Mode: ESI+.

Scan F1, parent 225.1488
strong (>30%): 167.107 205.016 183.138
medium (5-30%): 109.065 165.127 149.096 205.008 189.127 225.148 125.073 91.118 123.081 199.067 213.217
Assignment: Ion formula probably C13H21O3+. RT = 135 s.
Assigned peaks: 109.065: C7H9O+ (loss of C6H12O2); 123.081: C8H11O+ (loss of C5H10O2); 149.096: C10H13O+ (loss of C3H8O2); 165.127: C11H17O+ (loss of C2H4O2); 167.107: C10H15O2+ (loss of C3H6O); 183.138: C11H19O2+ (loss of C2H2O); 189.127: C13H17O+ (loss of 2 H2O); 225.148: C13H21O3+ precursor

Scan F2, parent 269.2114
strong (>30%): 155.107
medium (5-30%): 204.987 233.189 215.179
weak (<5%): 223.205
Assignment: Mass differences fit 2 H2O to 233.189. Ranked ion formulas (unconfirmed): C16H29O3+ (41% of fragment height). If C16H29O3+: fragments: 233.189 C16H25O+, 223.205 C15H27O+, 215.179 C16H23+, 155.107 C9H15O2+. RT = 765 s

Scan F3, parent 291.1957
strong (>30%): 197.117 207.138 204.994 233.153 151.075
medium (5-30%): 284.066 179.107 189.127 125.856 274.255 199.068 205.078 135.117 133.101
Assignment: Likely formula C18H26O3 ([M+H]+, ion C18H27O3+). RT = 391 s.
Assigned peaks: 133.101: C10H13+ (loss of C8H14O3); 135.117: C10H15+ (loss of C8H12O3); 151.075: C9H11O2+ (loss of C9H16O); 179.107: C11H15O2+ (loss of C7H12O); 189.127: C13H17O+ (loss of C5H10O2); 197.117: C11H17O3+ (loss of C7H10); 207.138: C13H19O2+ (loss of C5H8O); 233.153: C15H21O2+ (loss of C3H6O)

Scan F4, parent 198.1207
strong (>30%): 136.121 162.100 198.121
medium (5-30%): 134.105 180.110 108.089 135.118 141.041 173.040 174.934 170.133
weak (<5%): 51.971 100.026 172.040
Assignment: Composition C11H17O3+; not identified further. What was isolated is the M+1 isotope of that ion. RT = 123 s

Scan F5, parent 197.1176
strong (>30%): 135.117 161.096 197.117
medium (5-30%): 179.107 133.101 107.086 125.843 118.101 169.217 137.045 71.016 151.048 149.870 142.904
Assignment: [M+H]+ of C11H16O3, probably Loliolide, CC1(C)CC(O)CC2(C)OC(=O)C=C12. RT = 167 s.
Assigned peaks: 107.086: C8H11+ (loss of C3H6O3); 133.101: C10H13+ (loss of CH2O2 + H2O); 135.117: C10H15+ (loss of CH2O3); 161.096: C11H13O+ (loss of 2 H2O); 179.107: C11H15O2+ (loss of H2O); 197.117: C11H17O3+ precursor
Ranked candidates for C11H16O3 [M+H]+: Loliolide, CC1(C)CC(O)CC2(C)OC(=O)C=C12, p=0.78; 8-hydroxy-5,5-dimethyl-4-oxatricyclo[5.2.1.02,6]decan-3-one, CC1(C)OC(=O)C2C3CC(O)C(C3)C21, p=0.03; other, p=0.19

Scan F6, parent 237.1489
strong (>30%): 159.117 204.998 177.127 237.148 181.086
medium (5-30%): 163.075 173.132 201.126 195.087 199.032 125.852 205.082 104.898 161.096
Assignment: Ion formula probably C14H21O3+. RT = 223 s.
Assigned peaks: 159.117: C12H15+ (loss of C2H6O3); 161.096: C11H13O+ (loss of C3H8O2); 163.075: C10H11O2+ (loss of C4H10O); 173.132: C13H17+ (loss of CH2O2 + H2O); 177.127: C12H17O+ (loss of C2H4O2); 181.086: C10H13O3+ (loss of C4H8); 237.148: C14H21O3+ precursor

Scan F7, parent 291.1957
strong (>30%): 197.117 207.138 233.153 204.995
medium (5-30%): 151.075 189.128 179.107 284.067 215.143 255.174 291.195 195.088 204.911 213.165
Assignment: Likely formula C18H26O3 ([M+H]+, ion C18H27O3+). RT = 357 s.
Assigned peaks: 151.075: C9H11O2+ (loss of C9H16O); 179.107: C11H15O2+ (loss of C7H12O); 189.128: C13H17O+ (loss of C5H10O2); 197.117: C11H17O3+ (loss of C7H10); 207.138: C13H19O2+ (loss of C5H8O); 213.165: C16H21+ (loss of C2H6O3); 215.143: C15H19O+ (loss of C3H8O2); 233.153: C15H21O2+ (loss of C3H6O); 255.174: C18H23O+ (loss of 2 H2O); 291.195: C18H27O3+ precursor

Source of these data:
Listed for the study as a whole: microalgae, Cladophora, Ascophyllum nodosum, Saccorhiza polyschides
Instrument: LTQ Orbitrap
Strain: CCAP 849-7
Extract: ethyl acetate
Material: microalgal culture extract
Project: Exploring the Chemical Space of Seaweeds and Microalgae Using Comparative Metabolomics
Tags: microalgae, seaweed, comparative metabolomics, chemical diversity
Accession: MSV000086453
